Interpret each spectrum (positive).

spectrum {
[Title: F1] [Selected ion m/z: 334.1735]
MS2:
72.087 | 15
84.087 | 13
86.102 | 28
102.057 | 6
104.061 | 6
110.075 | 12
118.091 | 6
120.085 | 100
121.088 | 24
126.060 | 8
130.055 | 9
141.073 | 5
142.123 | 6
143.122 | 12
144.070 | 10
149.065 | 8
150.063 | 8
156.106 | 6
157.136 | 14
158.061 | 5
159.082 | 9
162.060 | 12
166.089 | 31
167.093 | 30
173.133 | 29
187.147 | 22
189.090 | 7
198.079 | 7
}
Unassigned. RT 0.9 min.

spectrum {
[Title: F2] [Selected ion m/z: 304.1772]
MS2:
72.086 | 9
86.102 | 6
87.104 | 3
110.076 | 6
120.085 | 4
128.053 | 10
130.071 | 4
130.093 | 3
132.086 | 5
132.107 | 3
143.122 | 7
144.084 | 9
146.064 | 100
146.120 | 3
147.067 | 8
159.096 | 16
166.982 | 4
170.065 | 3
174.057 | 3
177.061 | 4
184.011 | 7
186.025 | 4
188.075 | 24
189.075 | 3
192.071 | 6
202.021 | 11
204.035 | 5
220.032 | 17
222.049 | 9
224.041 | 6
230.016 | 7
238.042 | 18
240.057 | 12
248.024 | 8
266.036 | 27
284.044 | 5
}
Tentative composition C15H22N5O2+. This spectrum alone may not be enough to confirm it. Some main peaks are unassigned, so the spectrum may be mixed. RT 3.1 min.

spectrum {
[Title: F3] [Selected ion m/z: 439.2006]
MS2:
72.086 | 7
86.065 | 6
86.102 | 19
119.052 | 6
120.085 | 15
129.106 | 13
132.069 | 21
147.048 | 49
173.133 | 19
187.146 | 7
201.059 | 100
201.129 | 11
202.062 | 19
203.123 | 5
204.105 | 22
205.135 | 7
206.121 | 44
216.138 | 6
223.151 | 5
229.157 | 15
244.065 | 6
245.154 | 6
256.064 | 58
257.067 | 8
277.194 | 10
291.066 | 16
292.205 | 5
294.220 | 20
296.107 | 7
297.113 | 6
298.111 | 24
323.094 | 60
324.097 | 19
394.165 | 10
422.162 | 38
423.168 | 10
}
Probably not a sample metabolite as such: calcium adduct ion, CaC16H35N2O9+. (p = 0.51). RT 3.6 min.

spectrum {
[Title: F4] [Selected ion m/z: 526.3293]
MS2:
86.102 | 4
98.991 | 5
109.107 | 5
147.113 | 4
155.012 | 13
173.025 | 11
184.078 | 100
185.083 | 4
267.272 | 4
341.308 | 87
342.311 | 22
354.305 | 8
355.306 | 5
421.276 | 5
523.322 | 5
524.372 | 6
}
Candidate ion formulas, none certain: C30H44N3O5+ 0.14. RT 7.2 min.

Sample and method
Organism or sample type: Mus musculus
Mass spectrometer: impact
Study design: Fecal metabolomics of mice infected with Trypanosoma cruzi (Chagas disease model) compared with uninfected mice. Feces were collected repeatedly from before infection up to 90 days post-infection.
Sample metadata: treatment: Trypanosoma cruzi infection (CL+Luc); latitude and longitude as deposited: 32.84 N, 117.26 W; material: feces; method: LC-MS C18 positive ESI, maXis Impact; extract: 50% methanol; infection phase: post; health: Chagas disease (infected); time: day 28 post-infection
Keywords: Chagas, fecal, Trypanosoma cruzi
MassIVE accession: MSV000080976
